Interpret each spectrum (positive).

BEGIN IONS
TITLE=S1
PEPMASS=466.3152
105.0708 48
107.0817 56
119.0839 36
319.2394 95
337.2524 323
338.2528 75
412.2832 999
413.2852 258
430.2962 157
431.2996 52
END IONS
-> [M+H]+ of C26H43NO6; best candidate, uncertain: glycocholic acid, CC(CCC(=O)NCC(=O)O)C1CCC2C3C(O)CC4CC(O)CCC4(C)C3CC(O)C12C. Confidence 0.52. Observed at 860 s.
Assigned peaks: 430.2962: C26H40NO4+; 412.2832: C26H38NO3+; 337.2524: C24H33O+; 319.2394: C24H31+; 105.0708: C8H9+
Structure candidates for C26H43NO6 [M+H]+, most likely first: glycocholic acid, CC(CCC(=O)NCC(=O)O)C1CCC2C3C(O)CC4CC(O)CCC4(C)C3CC(O)C12C: 0.52; CC(CCC(=O)NCC(=O)O)C1CCC2C3(O)CCC4CC(O)CCC4(C)C3CC(O)C12C: 0.12; something else: 0.36

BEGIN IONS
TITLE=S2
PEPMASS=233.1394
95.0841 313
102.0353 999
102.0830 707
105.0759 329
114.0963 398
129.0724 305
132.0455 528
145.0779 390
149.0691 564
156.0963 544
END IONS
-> Not annotated. Observed at 724 s.

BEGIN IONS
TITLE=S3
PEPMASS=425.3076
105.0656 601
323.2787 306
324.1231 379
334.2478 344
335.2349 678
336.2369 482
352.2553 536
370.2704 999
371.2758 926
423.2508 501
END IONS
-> Precursor loses 3 H2O to 371.2758. Observed at 854 s.

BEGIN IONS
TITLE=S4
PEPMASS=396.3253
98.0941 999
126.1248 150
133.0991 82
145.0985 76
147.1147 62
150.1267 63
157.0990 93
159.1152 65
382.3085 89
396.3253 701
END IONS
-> Ion C27H42NO+, likely [M+H]+ of C27H41NO; structure open. Confidence 0.77. Observed at 775 s.
Assigned peaks: 396.3253: C27H42NO+ precursor; 382.3085: C26H40NO+; 159.1152: C12H15+; 157.0990: C12H13+; 150.1267: C10H16N+; 147.1147: C11H15+; 133.0991: C10H13+; 98.0941: C6H12N+

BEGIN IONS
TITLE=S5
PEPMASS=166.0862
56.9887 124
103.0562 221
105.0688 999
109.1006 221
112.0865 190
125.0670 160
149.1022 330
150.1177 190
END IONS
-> Ion formula probably C9H12NO2+. Much of the strong signal is not assigned to this ion. Observed at 799 s.

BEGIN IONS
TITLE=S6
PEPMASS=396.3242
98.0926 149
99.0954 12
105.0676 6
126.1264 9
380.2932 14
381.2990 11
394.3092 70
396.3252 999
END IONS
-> Ion formula C27H42NO+; adduct and structure open. Observed at 769 s.

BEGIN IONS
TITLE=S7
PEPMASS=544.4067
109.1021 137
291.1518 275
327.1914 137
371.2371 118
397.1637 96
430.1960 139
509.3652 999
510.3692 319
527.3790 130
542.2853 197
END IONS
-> Precursor loses NH3 to 527.3790, H2O + NH3 to 509.3652. By mass alone: 109.1021 C8H13+. Observed at 883 s.

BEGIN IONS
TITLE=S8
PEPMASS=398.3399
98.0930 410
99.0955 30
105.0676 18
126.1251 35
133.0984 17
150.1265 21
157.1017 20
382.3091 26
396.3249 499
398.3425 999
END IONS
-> Ion formula C27H44NO+; adduct and structure open. Observed at 772 s.

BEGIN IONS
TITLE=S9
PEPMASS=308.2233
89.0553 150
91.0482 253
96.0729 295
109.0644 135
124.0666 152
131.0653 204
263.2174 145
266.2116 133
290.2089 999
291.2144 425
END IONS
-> Ion formula probably C18H30NO3+. Observed at 831 s.

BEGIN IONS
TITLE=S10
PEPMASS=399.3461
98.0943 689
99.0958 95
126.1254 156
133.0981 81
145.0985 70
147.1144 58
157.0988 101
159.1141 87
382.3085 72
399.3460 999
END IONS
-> By mass alone: 126.1254 C8H16N+, 98.0943 C6H12N+. Observed at 779 s.

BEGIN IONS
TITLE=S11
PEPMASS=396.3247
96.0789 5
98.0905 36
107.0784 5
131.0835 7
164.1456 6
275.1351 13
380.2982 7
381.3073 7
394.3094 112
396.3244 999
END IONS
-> Ion formula C27H42NO+; adduct and structure open. This scan alone may not settle the call. Observed at 764 s.

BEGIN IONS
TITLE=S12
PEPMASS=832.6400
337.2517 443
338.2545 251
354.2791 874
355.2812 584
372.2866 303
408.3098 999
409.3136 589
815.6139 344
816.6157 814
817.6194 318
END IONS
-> Ion formula probably C48H86N3O8+. Another ion of the same compound would help confirm this. Confidence 0.85. Observed at 866 s.
Assigned peaks: 815.6139: C48H83N2O8+; 409.3136: C21H45O7+; 408.3098: C24H42NO4+; 355.2812: C21H39O4+; 354.2791: C24H36NO+; 337.2517: C24H33O+

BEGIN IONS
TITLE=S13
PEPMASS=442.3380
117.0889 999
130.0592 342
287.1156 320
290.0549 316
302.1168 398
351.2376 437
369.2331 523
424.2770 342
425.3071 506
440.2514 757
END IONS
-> Precursor loses NH3 to 425.3071. Observed at 845 s.

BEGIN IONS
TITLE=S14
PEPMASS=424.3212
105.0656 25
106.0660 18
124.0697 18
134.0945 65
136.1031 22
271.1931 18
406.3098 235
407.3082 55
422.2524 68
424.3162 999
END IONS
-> Precursor loses H2O to 406.3098. Observed at 740 s.

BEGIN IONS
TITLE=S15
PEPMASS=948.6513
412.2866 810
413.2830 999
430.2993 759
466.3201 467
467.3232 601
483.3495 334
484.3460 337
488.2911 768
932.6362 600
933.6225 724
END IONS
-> [2M+NH4]+ of C26H43NO6; best candidate, uncertain: glycocholic acid, CC(CCC(=O)NCC(=O)O)C1CCC2C3C(O)CC4CC(O)CCC4(C)C3CC(O)C12C. Another ion of the same compound would help confirm this. Confidence 0.53. Observed at 861 s.

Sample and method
Organism: Bacteria (unidentified marine isolate)
MS platform: micrOTOF-Q II
Preparation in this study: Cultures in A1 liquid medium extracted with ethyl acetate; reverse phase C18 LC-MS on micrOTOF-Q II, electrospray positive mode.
Medium: A1 liquid medium
Insecticidal activity class: C
Extract: ethyl acetate
Material: bacterial culture extract
Method: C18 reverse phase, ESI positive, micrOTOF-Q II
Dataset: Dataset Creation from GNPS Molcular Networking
Keywords: Marine, Bacteria
